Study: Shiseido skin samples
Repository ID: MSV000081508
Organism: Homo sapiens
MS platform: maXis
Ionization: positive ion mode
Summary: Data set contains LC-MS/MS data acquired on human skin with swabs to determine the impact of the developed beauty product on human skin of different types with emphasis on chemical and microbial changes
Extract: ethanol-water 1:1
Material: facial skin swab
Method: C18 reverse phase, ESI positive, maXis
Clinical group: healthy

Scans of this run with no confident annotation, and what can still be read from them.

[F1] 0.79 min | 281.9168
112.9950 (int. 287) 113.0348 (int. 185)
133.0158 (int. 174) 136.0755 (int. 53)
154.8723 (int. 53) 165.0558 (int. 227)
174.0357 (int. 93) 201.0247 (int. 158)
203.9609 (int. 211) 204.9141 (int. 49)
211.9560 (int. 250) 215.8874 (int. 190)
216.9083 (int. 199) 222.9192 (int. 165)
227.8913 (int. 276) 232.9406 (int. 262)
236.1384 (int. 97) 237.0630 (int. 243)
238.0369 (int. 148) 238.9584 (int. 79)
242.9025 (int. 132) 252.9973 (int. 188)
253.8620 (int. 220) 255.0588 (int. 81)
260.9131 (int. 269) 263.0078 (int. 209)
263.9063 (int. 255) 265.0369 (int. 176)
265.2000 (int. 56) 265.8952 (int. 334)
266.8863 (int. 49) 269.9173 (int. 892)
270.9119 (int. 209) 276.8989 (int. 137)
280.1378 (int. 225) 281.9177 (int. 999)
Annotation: Likely inorganic or metal-containing ion. This scan alone may not settle the call.

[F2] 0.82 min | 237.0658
131.0047 (int. 17) 151.0243 (int. 25)
171.0341 (int. 36) 173.0473 (int. 49)
189.0445 (int. 50) 191.0606 (int. 158)(C13H7N2+ (loss of CH2O2))
209.0712 (int. 161)(C13H9N2O+ (loss of CO)) 210.0742 (int. 21)
219.0540 (int. 498) 219.1320 (int. 18)
220.0586 (int. 18) 237.0648 (int. 999)(precursor)
Annotation: C14H9N2O2+; most likely C14H8N2O2 as [M+H]+. No structure assigned. This scan alone may not settle the call.
Candidates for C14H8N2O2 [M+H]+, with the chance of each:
- O=c1[nH]c2cc3c4c(cccc4c2[nH]c1=O)C=C3 22%
- O=c1ccc2nc(O)cc3c4ccccc4n1c23 9%
- O=c1cccc(C#CC#Cc2cccc(=O)[nH]2)[nH]1 7%
- something else 62%

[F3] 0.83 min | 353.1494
133.0178 (int. 40) 173.0488 (int. 48)
189.0428 (int. 33) 191.0587 (int. 212)(C13H7N2+)
207.0564 (int. 59)(C13H7N2O+) 209.0711 (int. 250)(C13H9N2O+)
219.0546 (int. 652) 237.0657 (int. 999)(C14H9N2O2+)
238.0690 (int. 56) 249.1075 (int. 32)
255.0481 (int. 55) 274.9821 (int. 47)
307.1433 (int. 463)(C19H19N2O2+ (loss of CH2O2)) 308.1494 (int. 106)
353.1464 (int. 94)(precursor)
Annotation: Tentative composition C20H21N2O4+.

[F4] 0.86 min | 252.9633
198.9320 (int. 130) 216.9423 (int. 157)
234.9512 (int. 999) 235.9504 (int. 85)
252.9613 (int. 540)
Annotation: Likely inorganic or metal-containing ion.

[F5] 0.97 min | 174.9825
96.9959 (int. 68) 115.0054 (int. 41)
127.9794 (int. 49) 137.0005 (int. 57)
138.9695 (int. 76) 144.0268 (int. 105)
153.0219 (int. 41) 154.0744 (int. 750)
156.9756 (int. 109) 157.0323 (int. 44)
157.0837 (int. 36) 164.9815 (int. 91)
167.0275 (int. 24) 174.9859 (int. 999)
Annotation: Likely inorganic or metal-containing ion. This scan alone may not settle the call.

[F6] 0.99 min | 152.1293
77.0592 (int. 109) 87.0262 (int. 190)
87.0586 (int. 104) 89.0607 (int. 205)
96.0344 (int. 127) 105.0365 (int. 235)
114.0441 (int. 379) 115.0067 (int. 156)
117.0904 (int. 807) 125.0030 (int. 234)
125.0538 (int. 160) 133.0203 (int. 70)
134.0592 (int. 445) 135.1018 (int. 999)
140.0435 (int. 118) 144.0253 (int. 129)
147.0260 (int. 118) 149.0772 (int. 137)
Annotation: Tentative composition C6H18NO3+. This scan alone may not settle the call. Much of the strong signal is not assigned to this ion.

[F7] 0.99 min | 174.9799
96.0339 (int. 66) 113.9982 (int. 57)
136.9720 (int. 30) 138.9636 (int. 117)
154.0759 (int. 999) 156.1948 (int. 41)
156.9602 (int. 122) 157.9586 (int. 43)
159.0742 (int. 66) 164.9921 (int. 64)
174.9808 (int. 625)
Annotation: Likely inorganic or metal-containing ion. This scan alone may not settle the call.

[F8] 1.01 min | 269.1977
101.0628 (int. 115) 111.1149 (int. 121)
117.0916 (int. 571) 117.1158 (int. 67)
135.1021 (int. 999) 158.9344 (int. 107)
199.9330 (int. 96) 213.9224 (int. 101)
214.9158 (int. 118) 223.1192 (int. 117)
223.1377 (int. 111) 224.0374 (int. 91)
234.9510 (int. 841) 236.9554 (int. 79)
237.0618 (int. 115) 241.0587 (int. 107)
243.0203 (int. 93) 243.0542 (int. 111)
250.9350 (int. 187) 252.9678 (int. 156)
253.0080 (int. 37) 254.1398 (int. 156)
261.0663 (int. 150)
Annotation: Tentative composition C12H29O6+. This scan alone may not settle the call. Much of the strong signal is not assigned to this ion.

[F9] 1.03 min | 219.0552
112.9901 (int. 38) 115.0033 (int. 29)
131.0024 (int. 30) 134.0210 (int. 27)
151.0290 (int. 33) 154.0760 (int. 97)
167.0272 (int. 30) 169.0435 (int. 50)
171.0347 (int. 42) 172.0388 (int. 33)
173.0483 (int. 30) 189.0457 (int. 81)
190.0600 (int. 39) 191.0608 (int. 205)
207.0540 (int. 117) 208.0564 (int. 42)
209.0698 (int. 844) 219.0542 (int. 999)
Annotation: Likely metal adduct ion.

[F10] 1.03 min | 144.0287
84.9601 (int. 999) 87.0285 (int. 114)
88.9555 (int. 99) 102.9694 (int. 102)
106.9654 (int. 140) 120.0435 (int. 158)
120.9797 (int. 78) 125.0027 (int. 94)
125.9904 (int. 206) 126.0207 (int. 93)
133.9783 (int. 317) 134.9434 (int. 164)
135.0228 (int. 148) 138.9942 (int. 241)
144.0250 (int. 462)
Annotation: Likely inorganic or metal-containing ion.

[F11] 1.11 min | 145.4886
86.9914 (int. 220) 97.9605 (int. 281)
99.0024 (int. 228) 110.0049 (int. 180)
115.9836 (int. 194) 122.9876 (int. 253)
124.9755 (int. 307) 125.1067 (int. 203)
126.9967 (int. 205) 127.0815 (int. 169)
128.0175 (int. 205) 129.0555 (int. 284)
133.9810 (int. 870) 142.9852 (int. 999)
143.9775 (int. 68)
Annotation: Likely inorganic or metal-containing ion.

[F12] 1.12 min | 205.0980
144.0803 (int. 73)(C10H10N+ (loss of CH3NO2)) 146.0610 (int. 100)(C9H8NO+ (loss of C2H5NO))
188.0712 (int. 999)(C11H10NO2+ (loss of NH3)) 189.0751 (int. 128)
205.0996 (int. 259)(precursor)
Annotation: Tentatively Tryptophan, NC(Cc1c[nH]c2ccccc12)C(=O)O or a related isomer (C11H12N2O2, [M+H]+). This scan alone may not settle the call.
Candidates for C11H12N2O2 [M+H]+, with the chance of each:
- Tryptophan, NC(Cc1c[nH]c2ccccc12)C(=O)O 41%
- 2-(1H-indol-3-ylmethylamino)acetic acid, O=C(O)CNCc1c[nH]c2ccccc12 9%
- something else 50%

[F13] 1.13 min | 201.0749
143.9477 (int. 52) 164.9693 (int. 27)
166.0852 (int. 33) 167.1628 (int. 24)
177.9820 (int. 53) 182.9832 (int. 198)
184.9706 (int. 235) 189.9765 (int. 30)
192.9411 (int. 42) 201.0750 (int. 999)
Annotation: Likely inorganic or metal-containing ion. This scan alone may not settle the call.

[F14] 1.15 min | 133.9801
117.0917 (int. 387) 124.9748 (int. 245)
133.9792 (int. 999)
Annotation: Likely inorganic or metal-containing ion. This scan alone may not settle the call.

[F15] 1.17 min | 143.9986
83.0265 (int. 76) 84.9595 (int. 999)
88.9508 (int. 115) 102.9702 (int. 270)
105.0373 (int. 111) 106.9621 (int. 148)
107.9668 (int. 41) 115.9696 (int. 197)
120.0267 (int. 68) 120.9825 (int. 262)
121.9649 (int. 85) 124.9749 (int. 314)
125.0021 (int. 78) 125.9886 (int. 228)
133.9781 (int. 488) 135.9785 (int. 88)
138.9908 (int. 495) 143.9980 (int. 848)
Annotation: Likely inorganic or metal-containing ion.

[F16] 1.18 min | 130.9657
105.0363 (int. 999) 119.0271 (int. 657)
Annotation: Likely inorganic or metal-containing ion. This scan alone may not settle the call.
